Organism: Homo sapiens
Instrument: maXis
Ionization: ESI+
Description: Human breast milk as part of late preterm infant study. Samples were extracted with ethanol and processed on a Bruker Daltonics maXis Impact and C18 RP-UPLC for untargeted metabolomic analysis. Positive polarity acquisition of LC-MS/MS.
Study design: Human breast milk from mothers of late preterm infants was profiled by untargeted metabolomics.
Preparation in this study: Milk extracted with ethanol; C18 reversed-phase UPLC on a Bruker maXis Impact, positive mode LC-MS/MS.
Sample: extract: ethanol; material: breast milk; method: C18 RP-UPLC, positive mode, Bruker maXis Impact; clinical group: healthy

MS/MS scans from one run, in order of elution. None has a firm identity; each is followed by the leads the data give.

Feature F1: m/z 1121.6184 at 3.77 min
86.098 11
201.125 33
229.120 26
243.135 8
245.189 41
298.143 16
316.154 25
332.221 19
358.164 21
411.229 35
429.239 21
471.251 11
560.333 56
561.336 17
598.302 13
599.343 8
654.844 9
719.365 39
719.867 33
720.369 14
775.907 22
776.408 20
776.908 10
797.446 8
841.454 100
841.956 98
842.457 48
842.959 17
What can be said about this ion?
Ion C54H86N10NaO14+, likely [2M+Na]+ of C27H43N5O7; structure open. Another ion of the same compound would help confirm this.
Peaks: 245.189 C15H26NaO+; 201.125 C12H18NaO+

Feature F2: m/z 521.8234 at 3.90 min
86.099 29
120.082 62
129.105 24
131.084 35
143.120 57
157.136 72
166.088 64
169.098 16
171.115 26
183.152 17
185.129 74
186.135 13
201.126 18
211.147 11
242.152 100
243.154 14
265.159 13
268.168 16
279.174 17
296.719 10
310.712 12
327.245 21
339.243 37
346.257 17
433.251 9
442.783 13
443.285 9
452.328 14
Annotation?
Small ions: 120.082 C8H10N+. Commonly read as 120.082 (phenylalanine immonium), though other structures fit.

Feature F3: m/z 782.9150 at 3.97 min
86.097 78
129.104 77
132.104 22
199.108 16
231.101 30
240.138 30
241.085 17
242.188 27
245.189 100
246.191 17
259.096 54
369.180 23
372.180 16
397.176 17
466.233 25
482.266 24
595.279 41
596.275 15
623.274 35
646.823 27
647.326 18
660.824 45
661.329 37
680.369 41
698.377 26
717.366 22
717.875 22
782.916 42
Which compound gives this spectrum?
Small ions: 86.097 C5H12N+. Commonly read as 86.097 (leucine or isoleucine immonium), though other structures fit.

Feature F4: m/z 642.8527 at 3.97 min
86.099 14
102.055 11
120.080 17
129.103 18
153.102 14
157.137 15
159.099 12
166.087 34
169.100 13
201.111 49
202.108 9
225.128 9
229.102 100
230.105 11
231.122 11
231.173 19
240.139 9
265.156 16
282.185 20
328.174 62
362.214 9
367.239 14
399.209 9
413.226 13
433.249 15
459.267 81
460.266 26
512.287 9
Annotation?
Small ions: 102.055 C4H8NO2+.

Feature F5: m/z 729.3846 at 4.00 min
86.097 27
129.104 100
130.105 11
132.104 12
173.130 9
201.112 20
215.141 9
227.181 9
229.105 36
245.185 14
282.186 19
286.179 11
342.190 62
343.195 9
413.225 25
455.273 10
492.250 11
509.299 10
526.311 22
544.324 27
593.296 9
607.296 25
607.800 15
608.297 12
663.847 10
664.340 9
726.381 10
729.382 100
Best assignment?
Small ions: 86.097 C5H12N+. Commonly read as 86.097 (leucine or isoleucine immonium), though other structures fit.

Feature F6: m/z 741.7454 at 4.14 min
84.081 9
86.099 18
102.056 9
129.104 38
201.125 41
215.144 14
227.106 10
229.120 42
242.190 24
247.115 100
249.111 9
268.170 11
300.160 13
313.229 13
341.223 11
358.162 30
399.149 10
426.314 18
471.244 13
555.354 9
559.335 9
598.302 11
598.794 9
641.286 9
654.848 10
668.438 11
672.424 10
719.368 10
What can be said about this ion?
Small ions: 102.056 C4H8NO2+, 84.081 C5H10N+.

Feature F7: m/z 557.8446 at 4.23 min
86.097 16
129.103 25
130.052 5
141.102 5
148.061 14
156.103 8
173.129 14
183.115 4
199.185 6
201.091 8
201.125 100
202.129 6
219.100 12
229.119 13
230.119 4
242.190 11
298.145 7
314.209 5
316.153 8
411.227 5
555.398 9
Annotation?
Small ions: 156.103 C8H14NO2+, 86.097 C5H12N+. Commonly read as 86.097 (leucine or isoleucine immonium), though other structures fit.

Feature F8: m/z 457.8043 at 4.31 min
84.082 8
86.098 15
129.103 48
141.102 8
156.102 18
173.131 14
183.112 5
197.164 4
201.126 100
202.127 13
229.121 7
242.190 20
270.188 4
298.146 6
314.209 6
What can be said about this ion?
Small ions: 156.102 C8H14NO2+.

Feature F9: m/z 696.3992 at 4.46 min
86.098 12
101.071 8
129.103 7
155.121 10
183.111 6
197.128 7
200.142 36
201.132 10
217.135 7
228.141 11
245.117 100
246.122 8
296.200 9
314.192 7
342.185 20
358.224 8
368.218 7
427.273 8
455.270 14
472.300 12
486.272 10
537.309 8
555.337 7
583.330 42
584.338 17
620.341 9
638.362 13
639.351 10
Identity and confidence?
Small ions: 101.071 C4H9N2O+.

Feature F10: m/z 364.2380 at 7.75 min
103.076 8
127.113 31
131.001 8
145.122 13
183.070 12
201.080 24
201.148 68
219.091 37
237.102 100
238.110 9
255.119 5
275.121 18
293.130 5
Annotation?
Small ions: 127.113 C8H15O+, 103.076 C5H11O2+.

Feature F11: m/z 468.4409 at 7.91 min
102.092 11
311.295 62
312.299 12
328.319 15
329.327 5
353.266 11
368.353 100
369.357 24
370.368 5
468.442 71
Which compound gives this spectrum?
[M+H]+ of C29H57NO3; a weak lead is CCCCCCCCCCCCCCCCCC(=O)OCCN1C(C)(C)CC(O)CC1(C)C or something close to it. Likely class: Fatty Acyls.
Peaks: 468.442 C29H58NO3+ (precursor); 370.368 C23H48NO2+ (loss of C6H10O); 368.353 C23H46NO2+; 311.295 C20H39O2+; 102.092 C5H12NO+
Ranked candidates for C29H57NO3 [M+H]+: CCCCCCCCCCCCCCCCCC(=O)OCCN1C(C)(C)CC(O)CC1(C)C 62%; none of these 38%

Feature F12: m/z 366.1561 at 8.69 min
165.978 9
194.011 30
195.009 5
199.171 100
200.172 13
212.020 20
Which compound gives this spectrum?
Ion C19H28NO2S2+, likely [M+H]+ of C19H27NO2S2; structure open.
Peaks: 212.020 C9H10NOS2+; 199.171 C12H23O2+; 165.978 C7H4NS2+
Ranked candidates for C19H27NO2S2 [M+H]+: CCCCCCCCCC(=O)OCCSc1nc2ccccc2s1 (in silico) 22%; none of these 78%

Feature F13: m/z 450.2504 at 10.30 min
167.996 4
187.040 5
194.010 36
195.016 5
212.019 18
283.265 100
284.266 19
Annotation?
Ranked ion formulas (unconfirmed): C24H36NO7+ (score 0.51, explains 71%). Under C24H36NO7+: main product ions: 212.019 C8H6NO6+, 187.040 C11H7O3+.

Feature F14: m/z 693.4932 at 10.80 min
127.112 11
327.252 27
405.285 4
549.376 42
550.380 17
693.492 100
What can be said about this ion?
Tentatively CCCCCCCC(=O)OCC(COCC(COC(=O)CCCCCCC)OC(=O)CCCCCCC)OC(=O)CCCCCCC (C38H70O9, [M+Na]+). Likely class: Glycerolipids.
Peaks: 693.492 C38H70NaO9+ (precursor); 549.376 C30H54NaO7+; 405.285 C21H41O7+; 127.112 C8H15O+
Ranked candidates for C38H70O9 [M+Na]+: CCCCCCCC(=O)OCC(COCC(COC(=O)CCCCCCC)OC(=O)CCCCCCC)OC(=O)CCCCCCC 60%; CCCCCCCC(=O)OCC(O)CC(CCCCCC)C(=O)OC(COC(=O)CCCCCCC)COC(=O)CCCCCCC 6%; none of these 34%
